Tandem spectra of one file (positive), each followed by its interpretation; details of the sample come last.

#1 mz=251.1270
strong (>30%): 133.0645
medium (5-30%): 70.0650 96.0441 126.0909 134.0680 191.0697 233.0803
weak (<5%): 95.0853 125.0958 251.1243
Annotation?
Small ions: 126.0909 C7H12NO+, 70.0650 C4H8N+. Often a marker: 70.0650 (proline immonium); isomers are possible. No formula scored well. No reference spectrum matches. RT = 6.5 min

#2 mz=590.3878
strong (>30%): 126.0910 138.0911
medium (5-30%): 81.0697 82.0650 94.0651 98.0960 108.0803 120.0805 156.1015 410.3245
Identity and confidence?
Neutral losses: C6H12O6 to 410.3245. Small ions: 156.1015 C8H14NO2+, 138.0911 C8H12NO+, 126.0910 C7H12NO+, 120.0805 C8H10N+, 98.0960 C6H12N+, 94.0651 C6H8N+, 82.0650 C5H8N+, 81.0697 C6H9+. Formula candidates: C30H56NO10+ (score 0.81, explains 93%). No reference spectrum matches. RT = 6.2 min

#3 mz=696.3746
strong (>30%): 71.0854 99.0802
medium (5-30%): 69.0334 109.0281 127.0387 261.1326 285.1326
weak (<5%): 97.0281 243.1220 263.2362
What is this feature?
Likely formula C32H54O15 ([M+NH4]+, ion C32H58NO15+). Confidence 0.82. RT = 6.2 min

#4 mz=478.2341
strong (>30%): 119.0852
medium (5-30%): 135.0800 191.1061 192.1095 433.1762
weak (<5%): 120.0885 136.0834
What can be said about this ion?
Ion formula probably C27H37KNO4+. Another ion of the same compound would help confirm this. Confidence 0.80. RT = 6.8 min

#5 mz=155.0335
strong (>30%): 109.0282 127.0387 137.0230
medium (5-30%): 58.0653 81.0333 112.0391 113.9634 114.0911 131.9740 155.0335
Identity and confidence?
Neutral losses: H2O to 137.0230, CO to 127.0387, CH2O2 to 109.0282. Fragments: 137.0230 C7H5O3+, 127.0387 C6H7O3+. Likely formula C7H6O4 ([M+H]+, ion C7H7O4+). Confidence 0.90. RT = 6.4 min

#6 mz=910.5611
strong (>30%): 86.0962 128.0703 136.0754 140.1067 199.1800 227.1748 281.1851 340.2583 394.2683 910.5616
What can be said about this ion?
Small ions: 140.1067 C8H14NO+, 136.0754 C8H10NO+, 128.0703 C6H10NO2+, 86.0962 C5H12N+. Often a marker: 136.0754 (tyrosine immonium), 86.0962 (leucine or isoleucine immonium); isomers are possible. No formula scored well. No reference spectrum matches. RT = 6.2 min

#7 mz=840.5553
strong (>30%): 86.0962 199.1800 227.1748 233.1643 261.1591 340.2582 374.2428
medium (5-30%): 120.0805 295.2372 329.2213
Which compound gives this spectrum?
Small ions: 120.0805 C8H10N+, 86.0962 C5H12N+. Often a marker: 120.0805 (phenylalanine immonium); isomers are possible. No formula scored well. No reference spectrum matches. RT = 6.4 min

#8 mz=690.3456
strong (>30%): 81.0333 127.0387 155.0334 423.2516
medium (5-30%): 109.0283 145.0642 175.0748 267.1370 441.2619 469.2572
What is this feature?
Small ions: 155.0334 C7H7O4+, 127.0387 C6H7O3+, 109.0283 C6H5O2+, 81.0333 C5H5O+. Formula candidates: C36H52NO12+ (score 0.57, explains 93%). Top candidate: [M+NH4]+ of C36H48O12. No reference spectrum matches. RT = 6.3 min

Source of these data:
Sample origin: Alternaria
Instrument: Q Exactive
Study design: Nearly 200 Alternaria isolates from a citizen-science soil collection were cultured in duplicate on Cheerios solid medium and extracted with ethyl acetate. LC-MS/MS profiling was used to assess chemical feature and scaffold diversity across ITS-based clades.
Extract: ethyl acetate
Material: fungal culture extract
Method: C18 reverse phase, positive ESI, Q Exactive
Time: 3 weeks
Dataset: Chemical and Genetic Fungal Diversity
Keywords: LCMS, ALTERNARIA
Repository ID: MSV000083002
